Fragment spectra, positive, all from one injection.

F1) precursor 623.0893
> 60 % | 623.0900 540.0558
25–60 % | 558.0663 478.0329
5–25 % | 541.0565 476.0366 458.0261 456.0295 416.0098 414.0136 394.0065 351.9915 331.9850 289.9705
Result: Ranked ion formulas (unconfirmed): C18H29N2O18P2+ 0.10. Elutes at 0.0 min.

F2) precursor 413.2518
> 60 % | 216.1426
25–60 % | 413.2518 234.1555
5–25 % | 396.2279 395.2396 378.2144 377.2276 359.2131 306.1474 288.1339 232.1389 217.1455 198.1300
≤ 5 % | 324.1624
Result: Precursor loses H2O to 395.2396, H2O + NH3 to 378.2144, 2 H2O to 377.2276. Elutes at 1.0 min.

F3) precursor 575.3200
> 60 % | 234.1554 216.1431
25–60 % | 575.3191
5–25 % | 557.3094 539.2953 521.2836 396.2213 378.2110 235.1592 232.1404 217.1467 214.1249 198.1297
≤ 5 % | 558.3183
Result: Precursor loses H2O to 557.3094, 2 H2O to 539.2953. Elutes at 1.0 min.

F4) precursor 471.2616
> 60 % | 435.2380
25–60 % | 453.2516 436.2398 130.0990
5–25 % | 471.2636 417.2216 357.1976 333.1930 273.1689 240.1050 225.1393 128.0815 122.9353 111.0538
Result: Precursor loses H2O to 453.2516, 2 H2O to 435.2380. Elutes at 1.1 min.

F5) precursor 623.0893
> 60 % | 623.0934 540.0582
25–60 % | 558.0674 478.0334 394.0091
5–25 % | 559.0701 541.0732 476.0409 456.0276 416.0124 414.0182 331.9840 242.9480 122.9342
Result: Ranked ion formulas (unconfirmed): C18H29N2O18P2+ 0.09. Elutes at 1.1 min.

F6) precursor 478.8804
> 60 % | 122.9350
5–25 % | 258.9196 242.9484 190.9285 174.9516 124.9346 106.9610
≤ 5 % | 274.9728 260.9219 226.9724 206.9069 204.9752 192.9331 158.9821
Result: Likely inorganic or metal-containing ion. Elutes at 1.2 min.

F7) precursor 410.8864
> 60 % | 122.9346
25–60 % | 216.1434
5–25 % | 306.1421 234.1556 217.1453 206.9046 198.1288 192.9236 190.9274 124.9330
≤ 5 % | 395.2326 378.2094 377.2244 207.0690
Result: Likely inorganic or metal-containing ion. This scan alone may not settle the call. Elutes at 1.2 min.

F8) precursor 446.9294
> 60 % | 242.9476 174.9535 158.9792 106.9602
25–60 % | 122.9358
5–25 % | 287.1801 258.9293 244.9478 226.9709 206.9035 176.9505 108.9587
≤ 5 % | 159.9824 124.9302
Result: Likely inorganic or metal-containing ion. Elutes at 1.2 min.

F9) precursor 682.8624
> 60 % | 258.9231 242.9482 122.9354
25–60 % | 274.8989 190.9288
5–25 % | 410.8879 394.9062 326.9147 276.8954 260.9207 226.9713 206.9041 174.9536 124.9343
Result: Likely inorganic or metal-containing ion. Elutes at 1.2 min.

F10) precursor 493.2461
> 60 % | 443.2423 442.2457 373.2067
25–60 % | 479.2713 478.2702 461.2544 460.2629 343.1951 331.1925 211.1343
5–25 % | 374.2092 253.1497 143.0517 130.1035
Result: Precursor loses C6H10O5 to 331.1925. Elutes at 1.3 min.

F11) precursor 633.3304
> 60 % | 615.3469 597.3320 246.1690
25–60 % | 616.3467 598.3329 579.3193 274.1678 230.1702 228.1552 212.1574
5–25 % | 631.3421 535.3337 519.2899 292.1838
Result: Not annotated. Elutes at 1.4 min.

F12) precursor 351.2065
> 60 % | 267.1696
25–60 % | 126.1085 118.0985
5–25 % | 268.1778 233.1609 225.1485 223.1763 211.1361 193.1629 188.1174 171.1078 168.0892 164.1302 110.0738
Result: By mass alone: 118.0985 C4H12N3O+. Elutes at 2.5 min.

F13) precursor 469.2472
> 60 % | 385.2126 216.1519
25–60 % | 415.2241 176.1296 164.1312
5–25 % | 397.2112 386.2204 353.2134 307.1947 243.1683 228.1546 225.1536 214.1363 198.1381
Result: Precursor loses C6H10O5 to 307.1947. Elutes at 2.5 min.

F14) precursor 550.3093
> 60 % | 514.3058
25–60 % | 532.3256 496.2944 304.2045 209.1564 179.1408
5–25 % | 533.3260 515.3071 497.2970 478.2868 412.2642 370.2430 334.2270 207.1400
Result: Precursor loses C6H12O6 to 370.2430. Elutes at 4.0 min.

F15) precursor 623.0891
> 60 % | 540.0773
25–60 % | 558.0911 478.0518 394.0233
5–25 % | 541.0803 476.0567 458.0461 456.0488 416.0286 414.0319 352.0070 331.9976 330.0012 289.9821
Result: Ranked ion formulas (unconfirmed): C18H29N2O18P2+ 0.09. Elutes at 4.8 min.

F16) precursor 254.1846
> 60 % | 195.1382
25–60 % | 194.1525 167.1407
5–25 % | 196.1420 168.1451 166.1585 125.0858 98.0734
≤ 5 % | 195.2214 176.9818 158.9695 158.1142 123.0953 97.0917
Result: Ranked ion formulas (unconfirmed): C13H24N3O2+ 0.47. Elutes at 4.8 min.

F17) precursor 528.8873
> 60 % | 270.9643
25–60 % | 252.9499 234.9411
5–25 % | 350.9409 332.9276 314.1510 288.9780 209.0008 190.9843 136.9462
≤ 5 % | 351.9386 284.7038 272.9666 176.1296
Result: Likely inorganic or metal-containing ion. Elutes at 4.9 min.

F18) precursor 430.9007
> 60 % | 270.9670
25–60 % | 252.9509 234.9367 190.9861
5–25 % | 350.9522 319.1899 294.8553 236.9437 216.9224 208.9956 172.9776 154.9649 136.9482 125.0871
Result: Likely inorganic or metal-containing ion. This scan alone may not settle the call. Elutes at 4.9 min.

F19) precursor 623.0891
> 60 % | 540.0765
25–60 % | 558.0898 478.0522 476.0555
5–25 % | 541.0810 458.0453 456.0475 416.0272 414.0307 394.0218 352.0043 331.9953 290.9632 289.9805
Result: Ranked ion formulas (unconfirmed): C18H29N2O18P2+ 0.13. Elutes at 6.3 min.

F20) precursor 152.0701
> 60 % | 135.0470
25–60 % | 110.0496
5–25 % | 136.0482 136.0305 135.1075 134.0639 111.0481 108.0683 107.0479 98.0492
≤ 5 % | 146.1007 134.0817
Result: Ion formula C8H10NO2+; adduct and structure open. Elutes at 8.2 min.

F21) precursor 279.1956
> 60 % | 120.0952
5–25 % | 231.1440 185.1305 [C14H17+ (C3H10O3 lost)] 121.1003 103.0669
≤ 5 % | 277.1515 232.1475 219.0816 215.1463 207.1228 186.1109 168.0967 146.0760 104.0742
Result: Best ion formula, uncertain: C17H27O3+. Elutes at 8.9 min.

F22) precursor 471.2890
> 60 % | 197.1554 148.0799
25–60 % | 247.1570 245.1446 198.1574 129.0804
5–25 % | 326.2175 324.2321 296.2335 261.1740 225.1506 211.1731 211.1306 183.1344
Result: Not annotated. Elutes at 9.3 min.

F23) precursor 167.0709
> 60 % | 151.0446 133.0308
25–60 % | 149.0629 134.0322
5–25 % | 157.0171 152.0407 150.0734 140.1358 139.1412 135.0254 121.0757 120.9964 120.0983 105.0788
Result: Best ion formula, uncertain: C9H11O3+. This scan alone may not settle the call. Much of the strong signal is not assigned to this ion. Elutes at 9.3 min.

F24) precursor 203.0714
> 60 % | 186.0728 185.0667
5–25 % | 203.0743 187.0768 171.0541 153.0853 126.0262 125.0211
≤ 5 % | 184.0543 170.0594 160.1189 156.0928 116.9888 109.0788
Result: Best ion formula, uncertain: C12H11O3+. Much of the strong signal is not assigned to this ion. Elutes at 10.1 min.

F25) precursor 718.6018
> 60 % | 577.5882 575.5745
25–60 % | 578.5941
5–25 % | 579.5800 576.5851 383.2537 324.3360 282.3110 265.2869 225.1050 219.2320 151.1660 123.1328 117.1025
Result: Precursor loses C2H8NO4P to 577.5882. By mass alone: 117.1025 C5H13N2O+. Elutes at 11.9 min.

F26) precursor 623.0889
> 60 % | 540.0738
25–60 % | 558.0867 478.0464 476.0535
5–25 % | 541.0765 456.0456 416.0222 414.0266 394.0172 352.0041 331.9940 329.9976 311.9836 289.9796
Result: Ranked ion formulas (unconfirmed): C18H29N2O18P2+ 0.09. Elutes at 12.2 min.

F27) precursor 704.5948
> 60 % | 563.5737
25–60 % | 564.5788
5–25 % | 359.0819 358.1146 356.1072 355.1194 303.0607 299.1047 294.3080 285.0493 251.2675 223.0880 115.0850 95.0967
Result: Precursor loses C2H8NO4P to 563.5737. By mass alone: 115.0850 C5H11N2O+. Elutes at 12.4 min.

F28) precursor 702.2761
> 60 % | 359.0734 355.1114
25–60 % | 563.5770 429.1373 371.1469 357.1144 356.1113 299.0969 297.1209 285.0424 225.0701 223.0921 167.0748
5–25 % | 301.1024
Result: Ranked ion formulas (unconfirmed): C35H44NO14+ 0.19. Elutes at 12.8 min.

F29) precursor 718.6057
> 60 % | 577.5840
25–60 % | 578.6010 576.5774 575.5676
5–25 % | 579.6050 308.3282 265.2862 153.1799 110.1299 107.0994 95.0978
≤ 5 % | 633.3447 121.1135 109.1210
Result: Precursor loses C2H8NO4P to 577.5840. Ranked ion formulas (unconfirmed): C41H85NO6P+ 0.13. Elutes at 14.4 min.

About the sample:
Species named by the depositors: Colostethus panamansis
MS platform: maXis
Study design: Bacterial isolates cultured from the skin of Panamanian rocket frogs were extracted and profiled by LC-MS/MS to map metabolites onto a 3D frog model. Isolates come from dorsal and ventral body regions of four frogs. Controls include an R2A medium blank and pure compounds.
Sample metadata: medium: R2A broth; extract: ethyl acetate; setting: ventral skin
Title: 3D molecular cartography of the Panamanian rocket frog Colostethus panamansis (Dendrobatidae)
